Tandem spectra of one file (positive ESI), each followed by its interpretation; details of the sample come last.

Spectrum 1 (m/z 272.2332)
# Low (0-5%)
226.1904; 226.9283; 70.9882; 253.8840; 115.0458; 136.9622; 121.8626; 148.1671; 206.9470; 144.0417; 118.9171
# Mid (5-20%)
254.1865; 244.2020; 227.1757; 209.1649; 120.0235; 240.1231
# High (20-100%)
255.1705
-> No formula scored well. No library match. It comes off at 44.6 min.

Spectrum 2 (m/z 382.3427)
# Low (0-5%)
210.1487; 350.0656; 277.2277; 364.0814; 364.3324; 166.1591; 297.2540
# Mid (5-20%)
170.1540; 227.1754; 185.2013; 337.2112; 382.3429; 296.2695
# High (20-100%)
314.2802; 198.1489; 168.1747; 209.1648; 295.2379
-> By mass alone: 168.1747 C11H22N+. No formula scored well. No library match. It comes off at 44.6 min.

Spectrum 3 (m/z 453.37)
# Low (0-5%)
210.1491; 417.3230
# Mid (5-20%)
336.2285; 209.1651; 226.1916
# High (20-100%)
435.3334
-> No formula scored well. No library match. It comes off at 44.7 min.

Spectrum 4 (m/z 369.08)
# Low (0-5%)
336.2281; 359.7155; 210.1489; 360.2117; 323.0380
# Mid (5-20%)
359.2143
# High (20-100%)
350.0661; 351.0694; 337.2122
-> No formula scored well. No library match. It comes off at 44.8 min.

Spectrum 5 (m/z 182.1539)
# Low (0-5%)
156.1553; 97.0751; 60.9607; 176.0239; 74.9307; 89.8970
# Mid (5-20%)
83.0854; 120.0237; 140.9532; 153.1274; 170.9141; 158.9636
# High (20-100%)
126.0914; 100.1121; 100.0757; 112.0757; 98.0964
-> By mass alone: 100.1121 C6H14N+, 98.0964 C6H12N+, 83.0854 C6H11+. No formula scored well. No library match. It comes off at 44.9 min.

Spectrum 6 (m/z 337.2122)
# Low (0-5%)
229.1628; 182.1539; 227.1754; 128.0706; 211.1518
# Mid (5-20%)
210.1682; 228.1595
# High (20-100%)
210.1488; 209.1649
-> No formula scored well. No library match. It comes off at 45.1 min.

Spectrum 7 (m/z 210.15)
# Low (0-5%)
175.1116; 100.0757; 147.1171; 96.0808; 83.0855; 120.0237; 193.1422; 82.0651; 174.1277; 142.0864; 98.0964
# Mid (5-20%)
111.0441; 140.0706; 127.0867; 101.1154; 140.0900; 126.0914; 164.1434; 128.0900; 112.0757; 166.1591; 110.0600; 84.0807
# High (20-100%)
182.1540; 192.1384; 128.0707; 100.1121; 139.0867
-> By mass alone: 166.1591 C11H20N+, 164.1434 C11H18N+, 100.1121 C6H14N+, 84.0807 C5H10N+. No formula scored well. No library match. It comes off at 45.6 min.

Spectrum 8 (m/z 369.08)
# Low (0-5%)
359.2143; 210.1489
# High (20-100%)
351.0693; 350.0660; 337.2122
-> No formula scored well. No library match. It comes off at 45.9 min.

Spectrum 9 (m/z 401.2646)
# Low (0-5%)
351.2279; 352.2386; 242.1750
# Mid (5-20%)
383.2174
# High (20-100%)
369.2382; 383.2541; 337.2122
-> No formula scored well. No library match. It comes off at 46.0 min.

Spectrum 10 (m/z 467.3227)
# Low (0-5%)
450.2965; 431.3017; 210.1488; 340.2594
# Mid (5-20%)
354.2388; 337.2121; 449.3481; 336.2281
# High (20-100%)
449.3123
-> No formula scored well. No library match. It comes off at 46.1 min.

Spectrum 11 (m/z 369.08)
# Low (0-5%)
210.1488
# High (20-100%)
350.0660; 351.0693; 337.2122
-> No formula scored well. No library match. It comes off at 47.1 min.

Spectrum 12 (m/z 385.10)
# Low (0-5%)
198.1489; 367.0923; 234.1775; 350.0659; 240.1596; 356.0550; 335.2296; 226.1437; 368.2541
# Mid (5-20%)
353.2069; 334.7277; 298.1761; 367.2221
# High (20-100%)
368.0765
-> No formula scored well. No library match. It comes off at 47.1 min.

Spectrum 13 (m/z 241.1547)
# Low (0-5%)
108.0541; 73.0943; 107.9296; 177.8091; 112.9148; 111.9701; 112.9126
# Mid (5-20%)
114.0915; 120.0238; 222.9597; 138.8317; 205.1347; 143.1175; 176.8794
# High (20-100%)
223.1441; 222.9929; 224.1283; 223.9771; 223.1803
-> No formula scored well. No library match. It comes off at 47.6 min.

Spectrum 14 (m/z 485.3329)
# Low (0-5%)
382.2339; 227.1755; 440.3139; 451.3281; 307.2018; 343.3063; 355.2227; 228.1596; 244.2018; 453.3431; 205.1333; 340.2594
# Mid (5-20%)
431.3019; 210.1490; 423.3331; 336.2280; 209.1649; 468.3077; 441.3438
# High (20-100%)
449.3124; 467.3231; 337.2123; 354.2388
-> No formula scored well. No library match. It comes off at 47.6 min.

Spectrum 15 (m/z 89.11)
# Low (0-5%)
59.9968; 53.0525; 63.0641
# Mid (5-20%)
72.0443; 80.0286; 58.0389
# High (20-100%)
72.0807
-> No formula scored well. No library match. It comes off at 47.9 min.

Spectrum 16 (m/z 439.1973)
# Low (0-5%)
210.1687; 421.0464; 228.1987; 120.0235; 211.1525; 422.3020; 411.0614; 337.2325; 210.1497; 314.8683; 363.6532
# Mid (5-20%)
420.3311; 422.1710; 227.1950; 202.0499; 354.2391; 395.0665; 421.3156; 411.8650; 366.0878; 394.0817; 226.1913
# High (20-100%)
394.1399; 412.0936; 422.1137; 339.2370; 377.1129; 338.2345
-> No formula scored well. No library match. It comes off at 48.2 min.

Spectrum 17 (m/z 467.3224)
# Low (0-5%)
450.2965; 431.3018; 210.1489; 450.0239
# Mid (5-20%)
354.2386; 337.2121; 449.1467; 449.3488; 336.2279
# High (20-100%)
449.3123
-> No formula scored well. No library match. It comes off at 48.8 min.

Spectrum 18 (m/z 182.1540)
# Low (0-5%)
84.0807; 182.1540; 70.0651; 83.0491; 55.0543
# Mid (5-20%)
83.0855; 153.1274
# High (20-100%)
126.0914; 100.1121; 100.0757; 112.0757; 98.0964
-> By mass alone: 100.1121 C6H14N+, 98.0964 C6H12N+, 83.0855 C6H11+. No formula scored well. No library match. It comes off at 49.0 min.

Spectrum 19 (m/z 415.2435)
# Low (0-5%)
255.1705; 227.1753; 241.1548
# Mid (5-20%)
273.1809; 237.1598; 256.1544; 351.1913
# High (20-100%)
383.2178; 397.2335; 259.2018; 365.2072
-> No formula scored well. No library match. It comes off at 49.2 min.

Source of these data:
Source given for the study: environmental samples
Acquired on: LTQ Orbitrap Velos Pro
Microcosm type: biotic
Treatment: DBNPA biocide
Time: day 7
Setting: Laurel stream
Health: hydraulic fracturing impacted
Material: stream water
Data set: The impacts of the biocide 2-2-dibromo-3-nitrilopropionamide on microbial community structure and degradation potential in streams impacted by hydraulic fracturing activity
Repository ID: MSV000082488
